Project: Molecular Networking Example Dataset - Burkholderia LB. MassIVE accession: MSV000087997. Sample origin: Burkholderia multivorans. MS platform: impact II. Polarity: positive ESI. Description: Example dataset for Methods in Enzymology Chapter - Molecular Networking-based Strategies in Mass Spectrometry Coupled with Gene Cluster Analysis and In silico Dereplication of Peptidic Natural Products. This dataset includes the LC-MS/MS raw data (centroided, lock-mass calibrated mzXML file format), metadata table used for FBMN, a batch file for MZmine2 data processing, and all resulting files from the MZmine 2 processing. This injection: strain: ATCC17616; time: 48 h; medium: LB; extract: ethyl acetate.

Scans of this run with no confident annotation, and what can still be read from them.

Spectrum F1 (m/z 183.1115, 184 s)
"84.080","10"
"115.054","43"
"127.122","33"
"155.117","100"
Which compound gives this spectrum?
Tentative composition C9H15N2O2+. Confidence 0.51.

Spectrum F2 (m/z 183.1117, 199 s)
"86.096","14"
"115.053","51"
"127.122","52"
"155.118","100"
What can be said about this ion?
Tentative composition C9H15N2O2+. Confidence 0.51.

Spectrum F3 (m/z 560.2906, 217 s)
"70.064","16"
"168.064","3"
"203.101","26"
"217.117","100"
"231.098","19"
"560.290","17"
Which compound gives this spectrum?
Tentative composition C24H42N5O10+. Likely class: Polypeptides. Confidence 0.74.

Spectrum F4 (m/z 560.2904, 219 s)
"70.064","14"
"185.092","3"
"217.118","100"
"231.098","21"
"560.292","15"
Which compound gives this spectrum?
Tentative composition C24H42N5O10+. Likely class: Polypeptides. Confidence 0.74.

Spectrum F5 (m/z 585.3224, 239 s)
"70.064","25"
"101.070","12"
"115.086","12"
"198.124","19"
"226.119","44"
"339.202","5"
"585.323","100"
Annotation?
[M+H]+ of C26H44N6O9; a weak lead is CC(C)CC(NC(=O)C(CCC(N)=O)NC(=O)C1CCCN1C(=O)C(N)C(C)C)C(=O)NC(CCC(=O)O)C(=O)O or something close to it. Confidence 0.52.
Possible structures for C26H44N6O9 [M+H]+ (probability): 11% CC(C)CC(NC(=O)C(CCC(N)=O)NC(=O)C1CCCN1C(=O)C(N)C(C)C)C(=O)NC(CCC(=O)O)C(=O)O | 89% not listed

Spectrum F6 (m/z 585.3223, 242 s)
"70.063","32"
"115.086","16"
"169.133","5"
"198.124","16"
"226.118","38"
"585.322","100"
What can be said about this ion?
Fragments: 226.118 C10H16N3O3+, 198.124 C9H16N3O2+, 115.086 C5H11N2O+, 70.063 C4H8N+. Tentative composition C26H45N6O9+. Confidence 0.84.

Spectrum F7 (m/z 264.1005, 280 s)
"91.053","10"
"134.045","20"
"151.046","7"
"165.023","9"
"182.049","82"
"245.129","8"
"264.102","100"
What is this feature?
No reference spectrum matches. Tentative formulas, best first: C9H18N3O4S+, score 0.16.

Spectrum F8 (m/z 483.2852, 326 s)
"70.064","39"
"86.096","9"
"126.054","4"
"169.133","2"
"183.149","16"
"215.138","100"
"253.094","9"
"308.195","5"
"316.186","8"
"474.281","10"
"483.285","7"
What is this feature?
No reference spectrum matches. No formula scored well. By mass alone: 86.096 C5H12N+, 70.064 C4H8N+. Often a marker: 70.064 (proline immonium); isomers are possible.

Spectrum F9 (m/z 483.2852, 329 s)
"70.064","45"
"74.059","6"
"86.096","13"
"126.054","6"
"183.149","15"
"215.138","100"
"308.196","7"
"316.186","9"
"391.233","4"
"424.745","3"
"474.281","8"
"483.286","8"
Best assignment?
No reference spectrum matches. No formula scored well. By mass alone: 86.096 C5H12N+, 74.059 C3H8NO+, 70.064 C4H8N+. Often a marker: 70.064 (proline immonium); isomers are possible.

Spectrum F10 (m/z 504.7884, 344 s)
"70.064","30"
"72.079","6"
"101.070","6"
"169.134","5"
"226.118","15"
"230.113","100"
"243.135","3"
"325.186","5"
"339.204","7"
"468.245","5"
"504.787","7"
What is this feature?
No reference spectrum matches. No formula scored well. By mass alone: 101.070 C4H9N2O+, 72.079 C4H10N+, 70.064 C4H8N+. Often a marker: 70.064 (proline immonium); isomers are possible.

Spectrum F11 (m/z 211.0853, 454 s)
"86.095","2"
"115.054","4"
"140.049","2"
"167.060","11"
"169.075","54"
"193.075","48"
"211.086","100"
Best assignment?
Likely 1-acetyl beta carboline, CC(=O)c1nccc2c1[nH]c1ccccc12 (C13H10N2O, [M+H]+). Confidence 0.74.
Possible structures for C13H10N2O [M+H]+ (probability): 74% 1-acetyl beta carboline, CC(=O)c1nccc2c1[nH]c1ccccc12 | 5% 1-(3H-benzo[e]benzimidazol-2-yl)ethanone, CC(=O)c1nc2c(ccc3ccccc32)[nH]1 | 21% not listed

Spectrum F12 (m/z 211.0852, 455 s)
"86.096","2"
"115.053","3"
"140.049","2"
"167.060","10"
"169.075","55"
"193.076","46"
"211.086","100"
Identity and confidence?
Likely 1-acetyl beta carboline, CC(=O)c1nccc2c1[nH]c1ccccc12 (C13H10N2O, [M+H]+). Confidence 0.74.
Possible structures for C13H10N2O [M+H]+ (probability): 74% 1-acetyl beta carboline, CC(=O)c1nccc2c1[nH]c1ccccc12 | 5% 1-(3H-benzo[e]benzimidazol-2-yl)ethanone, CC(=O)c1nc2c(ccc3ccccc32)[nH]1 | 21% not listed

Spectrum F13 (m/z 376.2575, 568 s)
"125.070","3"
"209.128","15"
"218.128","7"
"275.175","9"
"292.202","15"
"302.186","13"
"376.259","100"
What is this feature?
[M+H]+ of C21H33N3O3; best candidate, uncertain: CC(C)(C)C(=O)Nc1cc(NC(=O)C(C)(C)C)cc(NC(=O)C(C)(C)C)c1. Likely class: Benzene and substituted derivatives. Confidence 0.68.
Possible structures for C21H33N3O3 [M+H]+ (probability): 68% CC(C)(C)C(=O)Nc1cc(NC(=O)C(C)(C)C)cc(NC(=O)C(C)(C)C)c1 | 32% not listed

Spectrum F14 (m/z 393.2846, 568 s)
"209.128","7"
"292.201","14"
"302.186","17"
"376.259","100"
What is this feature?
Peaks explained: 376.259 C21H34N3O3+, 292.201 C16H26N3O2+. [M+NH4]+ of C21H33N3O3; best candidate, uncertain: CC(C)(C)C(=O)Nc1cc(NC(=O)C(C)(C)C)cc(NC(=O)C(C)(C)C)c1. Likely class: Benzene and substituted derivatives. Confidence 0.65.
Possible structures for C21H33N3O3 [M+NH4]+ (probability): 65% CC(C)(C)C(=O)Nc1cc(NC(=O)C(C)(C)C)cc(NC(=O)C(C)(C)C)c1 | 5% N-[3,5-bis(2-methylbutanoylamino)phenyl]-2-methylbutanamide, CCC(C)C(=O)Nc1cc(NC(=O)C(C)CC)cc(NC(=O)C(C)CC)c1 | 30% not listed

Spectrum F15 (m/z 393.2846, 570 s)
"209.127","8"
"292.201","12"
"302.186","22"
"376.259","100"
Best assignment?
[M+NH4]+ of C21H33N3O3; best candidate, uncertain: CC(C)(C)C(=O)Nc1cc(NC(=O)C(C)(C)C)cc(NC(=O)C(C)(C)C)c1. Confidence 0.65.
Possible structures for C21H33N3O3 [M+NH4]+ (probability): 65% CC(C)(C)C(=O)Nc1cc(NC(=O)C(C)(C)C)cc(NC(=O)C(C)(C)C)c1 | 5% N-[3,5-bis(2-methylbutanoylamino)phenyl]-2-methylbutanamide, CCC(C)C(=O)Nc1cc(NC(=O)C(C)CC)cc(NC(=O)C(C)CC)c1 | 30% not listed

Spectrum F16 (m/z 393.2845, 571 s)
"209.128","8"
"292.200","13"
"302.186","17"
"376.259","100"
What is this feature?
[M+NH4]+ of C21H33N3O3; best candidate, uncertain: CC(C)(C)C(=O)Nc1cc(NC(=O)C(C)(C)C)cc(NC(=O)C(C)(C)C)c1. Likely class: Benzene and substituted derivatives. Confidence 0.65.
Possible structures for C21H33N3O3 [M+NH4]+ (probability): 65% CC(C)(C)C(=O)Nc1cc(NC(=O)C(C)(C)C)cc(NC(=O)C(C)(C)C)c1 | 5% N-[3,5-bis(2-methylbutanoylamino)phenyl]-2-methylbutanamide, CCC(C)C(=O)Nc1cc(NC(=O)C(C)CC)cc(NC(=O)C(C)CC)c1 | 30% not listed
